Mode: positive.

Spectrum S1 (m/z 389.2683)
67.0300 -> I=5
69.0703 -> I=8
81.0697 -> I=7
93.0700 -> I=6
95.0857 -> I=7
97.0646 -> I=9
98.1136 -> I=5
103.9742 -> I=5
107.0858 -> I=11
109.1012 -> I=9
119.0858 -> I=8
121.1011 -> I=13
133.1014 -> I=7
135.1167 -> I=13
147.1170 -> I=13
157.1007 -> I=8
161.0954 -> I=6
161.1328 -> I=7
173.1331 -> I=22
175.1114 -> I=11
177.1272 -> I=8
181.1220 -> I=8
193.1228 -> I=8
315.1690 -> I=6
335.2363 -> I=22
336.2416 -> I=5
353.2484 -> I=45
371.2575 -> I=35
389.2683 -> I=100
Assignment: Ion C24H37O4+, likely [M+H]+ of C24H36O4; structure open. Likely class: Steroids and steroid derivatives. Retention 311 s.
Assigned peaks: 69.0703 = C5H9+; 81.0697 = C6H9+; 93.0700 = C7H9+; 95.0857 = C7H11+; 97.0646 = C6H9O+; 107.0858 = C8H11+; 109.1012 = C8H13+; 119.0858 = C9H11+; 121.1011 = C9H13+; 133.1014 = C10H13+; 135.1167 = C10H15+; 147.1170 = C11H15+; 157.1007 = C12H13+; 161.0954 = C11H13O+; 161.1328 = C12H17+; 173.1331 = C13H17+; 175.1114 = C12H15O+; 177.1272 = C12H17O+; 181.1220 = C11H17O2+; 193.1228 = C12H17O2+; 335.2363 = C24H31O+ (3 H2O lost); 353.2484 = C24H33O2+ (2 H2O lost); 371.2575 = C24H35O3+ (H2O lost); 389.2683 = precursor
Possible structures for C24H36O4 [M+H]+ (probability): 7alpha-hydroxy-3-oxochol-4-en-24-oate, CC(CCC(=O)O)C1CCC2C3C(O)CC4=CC(=O)CCC4(C)C3CCC12C (0.20); 3,6-Diketocholanic acid, CC(CCC(=O)O)C1CCC2C3CC(=O)C4CC(=O)CCC4(C)C3CCC12C (0.14); not listed (0.66)

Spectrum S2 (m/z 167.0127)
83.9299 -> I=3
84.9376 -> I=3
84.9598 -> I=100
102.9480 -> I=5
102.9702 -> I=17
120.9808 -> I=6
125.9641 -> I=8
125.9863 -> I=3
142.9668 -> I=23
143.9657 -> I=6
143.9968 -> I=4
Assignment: Likely inorganic or metal-containing ion. Retention 293 s.

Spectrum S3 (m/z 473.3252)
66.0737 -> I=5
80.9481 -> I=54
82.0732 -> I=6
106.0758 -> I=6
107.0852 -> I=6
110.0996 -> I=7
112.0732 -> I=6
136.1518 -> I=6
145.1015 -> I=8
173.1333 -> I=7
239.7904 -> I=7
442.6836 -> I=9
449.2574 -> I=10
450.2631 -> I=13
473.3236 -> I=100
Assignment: Tentative composition C29H45O5+. A better scan would help confirm this. Retention 311 s.

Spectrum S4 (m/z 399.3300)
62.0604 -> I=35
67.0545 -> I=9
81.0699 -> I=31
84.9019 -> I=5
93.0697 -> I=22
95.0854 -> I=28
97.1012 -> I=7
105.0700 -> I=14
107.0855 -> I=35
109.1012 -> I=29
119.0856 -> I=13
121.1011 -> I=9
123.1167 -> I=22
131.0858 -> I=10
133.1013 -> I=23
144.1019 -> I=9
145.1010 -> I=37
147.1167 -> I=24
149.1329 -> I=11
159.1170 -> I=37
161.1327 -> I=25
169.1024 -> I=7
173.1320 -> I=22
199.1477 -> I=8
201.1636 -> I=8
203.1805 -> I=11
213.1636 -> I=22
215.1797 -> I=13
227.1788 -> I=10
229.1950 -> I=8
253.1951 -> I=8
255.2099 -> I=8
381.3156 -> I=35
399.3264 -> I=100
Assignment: Low-mass fragments fit 173.1320 C13H17+, 161.1327 C12H17+, 159.1170 C12H15+, 149.1329 C11H17+, 147.1167 C11H15+, 145.1010 C11H13+, 144.1019 C7H14NO2+, 133.1013 C10H13+, 131.0858 C10H11+, 123.1167 C9H15+, 121.1011 C9H13+, 119.0856 C9H11+, 109.1012 C8H13+, 107.0855 C8H11+, 105.0700 C8H9+, 97.1012 C7H13+, 95.0854 C7H11+, 93.0697 C7H9+, 81.0699 C6H9+, 67.0545 C5H7+, 62.0604 C2H8NO+. Retention 302 s.

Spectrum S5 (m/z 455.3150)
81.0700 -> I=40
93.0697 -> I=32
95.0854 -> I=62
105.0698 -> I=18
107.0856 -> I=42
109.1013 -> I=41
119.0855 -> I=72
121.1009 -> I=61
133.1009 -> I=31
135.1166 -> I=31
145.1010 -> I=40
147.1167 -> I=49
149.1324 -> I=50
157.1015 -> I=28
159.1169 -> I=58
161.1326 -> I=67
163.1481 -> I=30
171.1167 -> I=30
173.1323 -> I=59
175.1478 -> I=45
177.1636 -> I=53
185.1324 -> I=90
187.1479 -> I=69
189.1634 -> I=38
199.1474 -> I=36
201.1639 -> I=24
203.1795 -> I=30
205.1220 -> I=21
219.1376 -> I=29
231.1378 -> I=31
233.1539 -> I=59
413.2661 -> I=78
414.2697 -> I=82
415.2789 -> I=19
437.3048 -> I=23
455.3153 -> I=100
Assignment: The ion is C29H43O4+. A better scan would help confirm this. Retention 315 s.
Assigned peaks: 81.0700 = C6H9+; 93.0697 = C7H9+; 95.0854 = C7H11+; 105.0698 = C8H9+; 107.0856 = C8H11+; 109.1013 = C8H13+; 119.0855 = C9H11+; 121.1009 = C9H13+; 133.1009 = C10H13+; 135.1166 = C10H15+; 145.1010 = C11H13+; 147.1167 = C11H15+; 149.1324 = C11H17+; 157.1015 = C12H13+; 159.1169 = C12H15+; 161.1326 = C12H17+; 163.1481 = C12H19+; 171.1167 = C13H15+; 173.1323 = C13H17+; 175.1478 = C13H19+; 177.1636 = C13H21+; 185.1324 = C14H17+; 187.1479 = C14H19+; 189.1634 = C14H21+; 199.1474 = C15H19+; 201.1639 = C15H21+; 203.1795 = C15H23+; 205.1220 = C13H17O2+; 219.1376 = C14H19O2+; 231.1378 = C15H19O2+; 233.1539 = C15H21O2+; 437.3048 = C29H41O3+ (H2O lost); 455.3153 = precursor

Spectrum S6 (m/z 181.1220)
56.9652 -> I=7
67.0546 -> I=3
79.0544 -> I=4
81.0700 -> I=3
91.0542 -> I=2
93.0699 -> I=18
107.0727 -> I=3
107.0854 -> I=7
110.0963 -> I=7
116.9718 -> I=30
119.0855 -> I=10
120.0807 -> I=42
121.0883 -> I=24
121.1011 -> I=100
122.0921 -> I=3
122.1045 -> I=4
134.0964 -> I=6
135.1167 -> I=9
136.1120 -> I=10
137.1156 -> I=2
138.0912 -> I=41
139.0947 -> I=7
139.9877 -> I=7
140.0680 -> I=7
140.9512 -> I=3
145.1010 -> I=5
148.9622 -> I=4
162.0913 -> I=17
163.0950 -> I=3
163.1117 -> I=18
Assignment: Mass differences fit H2O to 163.1117, C2H4O2 to 121.1011. Low-mass fragments fit 163.1117 C11H15O+, 138.0912 C8H12NO+, 136.1120 C9H14N+, 135.1167 C10H15+, 134.0964 C9H12N+, 121.1011 C9H13+, 120.0807 C8H10N+, 119.0855 C9H11+, 110.0963 C7H12N+, 107.0854 C8H11+, 93.0699 C7H9+. Often a marker: 120.0807 (phenylalanine immonium); isomers are possible. Retention 309 s.

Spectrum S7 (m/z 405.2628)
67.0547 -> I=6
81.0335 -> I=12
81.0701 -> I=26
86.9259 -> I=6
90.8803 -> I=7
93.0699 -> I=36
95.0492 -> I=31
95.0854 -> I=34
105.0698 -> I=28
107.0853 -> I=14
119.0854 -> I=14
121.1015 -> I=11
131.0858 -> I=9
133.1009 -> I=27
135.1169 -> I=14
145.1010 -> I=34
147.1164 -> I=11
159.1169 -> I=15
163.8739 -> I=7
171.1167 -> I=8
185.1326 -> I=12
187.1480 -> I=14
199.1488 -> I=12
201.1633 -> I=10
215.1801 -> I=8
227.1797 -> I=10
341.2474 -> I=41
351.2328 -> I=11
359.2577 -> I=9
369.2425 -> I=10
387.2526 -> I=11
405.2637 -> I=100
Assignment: The ion is C24H37O5+. Likely class: Steroids and steroid derivatives. A better scan would help confirm this. Retention 290 s.
Assigned peaks: 67.0547 = C5H7+; 81.0335 = C5H5O+; 81.0701 = C6H9+; 93.0699 = C7H9+; 95.0492 = C6H7O+; 95.0854 = C7H11+; 105.0698 = C8H9+; 107.0853 = C8H11+; 119.0854 = C9H11+; 121.1015 = C9H13+; 131.0858 = C10H11+; 133.1009 = C10H13+; 135.1169 = C10H15+; 145.1010 = C11H13+; 147.1164 = C11H15+; 159.1169 = C12H15+; 171.1167 = C13H15+; 185.1326 = C14H17+; 187.1480 = C14H19+; 199.1488 = C15H19+; 201.1633 = C15H21+; 215.1801 = C16H23+; 227.1797 = C17H23+; 341.2474 = C23H33O2+ (CH2O2 + H2O lost); 351.2328 = C24H31O2+ (3 H2O lost); 359.2577 = C23H35O3+ (CH2O2 lost); 369.2425 = C24H33O3+ (2 H2O lost); 387.2526 = C24H35O4+ (H2O lost); 405.2637 = precursor

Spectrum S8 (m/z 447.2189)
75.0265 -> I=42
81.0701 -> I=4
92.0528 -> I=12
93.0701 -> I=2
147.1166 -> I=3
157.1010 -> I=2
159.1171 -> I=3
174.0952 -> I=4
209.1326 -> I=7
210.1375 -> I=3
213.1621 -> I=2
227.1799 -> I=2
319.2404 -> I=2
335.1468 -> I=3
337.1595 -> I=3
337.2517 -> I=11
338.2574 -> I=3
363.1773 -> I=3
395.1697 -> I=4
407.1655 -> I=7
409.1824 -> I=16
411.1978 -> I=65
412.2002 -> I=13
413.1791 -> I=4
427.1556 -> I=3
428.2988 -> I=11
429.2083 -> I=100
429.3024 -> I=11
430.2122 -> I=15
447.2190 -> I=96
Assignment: Tentative formulas, best first: C25H35O5S+, score 0.28. Mass differences fit H2O to 429.2083, 2 H2O to 411.1978. Retention 308 s.

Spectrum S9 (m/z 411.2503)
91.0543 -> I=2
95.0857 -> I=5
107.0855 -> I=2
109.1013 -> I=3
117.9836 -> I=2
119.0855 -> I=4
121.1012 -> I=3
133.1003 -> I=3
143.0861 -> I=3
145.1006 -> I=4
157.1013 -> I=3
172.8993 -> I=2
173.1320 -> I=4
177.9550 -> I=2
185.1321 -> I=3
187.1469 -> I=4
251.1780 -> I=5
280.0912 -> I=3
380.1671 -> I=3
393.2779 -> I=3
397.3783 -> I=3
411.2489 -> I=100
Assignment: Tentative composition C24H36NaO4+. Retention 293 s.
Assigned peaks: 91.0543 = C7H7+; 95.0857 = C7H11+; 107.0855 = C8H11+; 109.1013 = C8H13+; 119.0855 = C9H11+; 121.1012 = C9H13+; 133.1003 = C10H13+; 143.0861 = C11H11+; 145.1006 = C11H13+; 157.1013 = C12H13+; 173.1320 = C13H17+; 185.1321 = C14H17+; 411.2489 = precursor
Possible structures for C24H36O4 [M+Na]+ (probability): CC(=O)C12OC(C)(C)OC1CC1C3CC=C4CC(O)CCC4(C)C3CCC12C (0.10); 7alpha-hydroxy-3-oxochol-4-en-24-oate, CC(CCC(=O)O)C1CCC2C3C(O)CC4=CC(=O)CCC4(C)C3CCC12C (0.05); not listed (0.85)

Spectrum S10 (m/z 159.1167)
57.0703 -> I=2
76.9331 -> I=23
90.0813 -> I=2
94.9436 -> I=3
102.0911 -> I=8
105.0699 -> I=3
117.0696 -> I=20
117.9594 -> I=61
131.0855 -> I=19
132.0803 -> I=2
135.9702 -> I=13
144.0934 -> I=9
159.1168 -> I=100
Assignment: The ion is C12H15+. A better scan would help confirm this. Retention 303 s.

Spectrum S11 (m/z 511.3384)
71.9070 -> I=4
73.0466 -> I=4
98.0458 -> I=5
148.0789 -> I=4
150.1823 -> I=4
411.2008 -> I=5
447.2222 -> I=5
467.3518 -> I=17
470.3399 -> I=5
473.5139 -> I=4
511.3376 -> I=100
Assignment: Ion C30H48NaO5+, likely [M+Na]+ of C30H48O5; structure open. Retention 308 s.

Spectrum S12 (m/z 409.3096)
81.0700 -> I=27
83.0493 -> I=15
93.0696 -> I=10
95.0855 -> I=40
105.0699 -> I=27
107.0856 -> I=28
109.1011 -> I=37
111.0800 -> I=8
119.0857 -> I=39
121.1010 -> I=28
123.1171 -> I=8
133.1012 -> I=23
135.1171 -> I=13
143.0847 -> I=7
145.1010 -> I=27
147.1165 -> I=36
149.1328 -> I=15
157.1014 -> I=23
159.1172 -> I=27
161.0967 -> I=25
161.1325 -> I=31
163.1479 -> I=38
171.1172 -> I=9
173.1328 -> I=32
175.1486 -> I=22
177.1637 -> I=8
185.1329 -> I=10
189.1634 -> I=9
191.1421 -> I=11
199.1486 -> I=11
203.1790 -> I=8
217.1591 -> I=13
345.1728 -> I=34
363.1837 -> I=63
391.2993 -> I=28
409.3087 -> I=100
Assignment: Tentative composition C28H41O2+. Retention 316 s.
Assigned peaks: 81.0700 = C6H9+; 83.0493 = C5H7O+; 93.0696 = C7H9+; 95.0855 = C7H11+; 105.0699 = C8H9+; 107.0856 = C8H11+; 109.1011 = C8H13+; 111.0800 = C7H11O+; 119.0857 = C9H11+; 121.1010 = C9H13+; 123.1171 = C9H15+; 133.1012 = C10H13+; 135.1171 = C10H15+; 143.0847 = C11H11+; 145.1010 = C11H13+; 147.1165 = C11H15+; 149.1328 = C11H17+; 157.1014 = C12H13+; 159.1172 = C12H15+; 161.0967 = C11H13O+; 161.1325 = C12H17+; 163.1479 = C12H19+; 171.1172 = C13H15+; 173.1328 = C13H17+; 175.1486 = C13H19+; 177.1637 = C13H21+; 185.1329 = C14H17+; 189.1634 = C14H21+; 191.1421 = C13H19O+; 199.1486 = C15H19+; 203.1790 = C15H23+; 217.1591 = C15H21O+; 391.2993 = C28H39O+ (H2O lost); 409.3087 = precursor

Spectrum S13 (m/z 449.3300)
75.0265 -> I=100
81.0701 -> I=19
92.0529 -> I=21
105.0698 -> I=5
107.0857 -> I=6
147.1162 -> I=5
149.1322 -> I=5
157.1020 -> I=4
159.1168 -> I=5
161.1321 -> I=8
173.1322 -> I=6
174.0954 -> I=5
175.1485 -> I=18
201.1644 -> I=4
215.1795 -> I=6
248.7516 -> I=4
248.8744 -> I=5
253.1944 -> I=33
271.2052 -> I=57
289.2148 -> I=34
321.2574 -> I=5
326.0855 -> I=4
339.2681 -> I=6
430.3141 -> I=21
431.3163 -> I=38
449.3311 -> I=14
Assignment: Low-mass fragments fit 173.1322 C13H17+, 161.1321 C12H17+, 159.1168 C12H15+, 149.1322 C11H17+, 147.1162 C11H15+, 107.0857 C8H11+, 105.0698 C8H9+, 81.0701 C6H9+. Retention 316 s.

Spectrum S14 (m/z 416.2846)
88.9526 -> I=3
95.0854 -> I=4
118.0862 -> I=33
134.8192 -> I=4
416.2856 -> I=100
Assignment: Tentative composition C24H40NaO4+. The selected precursor is its M+1 isotope peak. Retention 313 s.

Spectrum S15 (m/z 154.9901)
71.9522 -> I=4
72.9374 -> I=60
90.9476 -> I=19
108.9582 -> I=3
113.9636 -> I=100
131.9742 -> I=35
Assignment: Likely inorganic or metal-containing ion. Retention 292 s.

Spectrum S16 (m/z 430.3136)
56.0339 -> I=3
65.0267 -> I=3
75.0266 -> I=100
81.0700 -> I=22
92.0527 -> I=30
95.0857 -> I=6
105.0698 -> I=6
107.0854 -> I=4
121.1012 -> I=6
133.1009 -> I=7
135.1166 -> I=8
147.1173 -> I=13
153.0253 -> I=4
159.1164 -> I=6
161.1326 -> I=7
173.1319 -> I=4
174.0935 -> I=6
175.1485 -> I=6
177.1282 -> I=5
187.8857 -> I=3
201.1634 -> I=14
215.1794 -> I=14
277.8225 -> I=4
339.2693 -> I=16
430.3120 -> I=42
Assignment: Ion C27H44NOS+, likely [M+H-2H2O]+ of C27H47NO3S; structure open. Retention 319 s.
Assigned peaks: 75.0266 = C3H7S+; 81.0700 = C6H9+; 92.0527 = C3H10NS+; 95.0857 = C7H11+; 105.0698 = C8H9+; 107.0854 = C8H11+; 121.1012 = C9H13+; 133.1009 = C10H13+; 135.1166 = C10H15+; 147.1173 = C11H15+; 159.1164 = C12H15+; 161.1326 = C12H17+; 175.1485 = C13H19+; 177.1282 = C12H17O+; 201.1634 = C15H21+; 215.1794 = C16H23+; 339.2693 = C24H35O+ (C3H9NS lost); 430.3120 = precursor
Possible structures for C27H47NO3S [M+H-2H2O]+ (probability): CSCCNC(=O)CCC(C)C1CCC2C3C(O)CC4CC(O)CCC4(C)C3CCC12C (0.24); CSCCNC(=O)CCC(C)C1CCC2C3CC(O)C4CC(O)CCC4(C)C3CCC12C (in silico) (0.11); CSCCNC(=O)CCC(C)C1CCC2C3CCC4CC(O)CCC4(C)C3CC(O)C12C (0.04); not listed (0.61)

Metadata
Source: Rattus
Instrument: Q Exactive
Preparation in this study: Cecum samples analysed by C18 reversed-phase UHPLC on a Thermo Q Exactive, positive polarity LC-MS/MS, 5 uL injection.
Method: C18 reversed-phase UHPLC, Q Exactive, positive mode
Material: cecum
Data set: SEED - Rat Cecum
Keywords: SEED, CMI, rat, cecum
Repository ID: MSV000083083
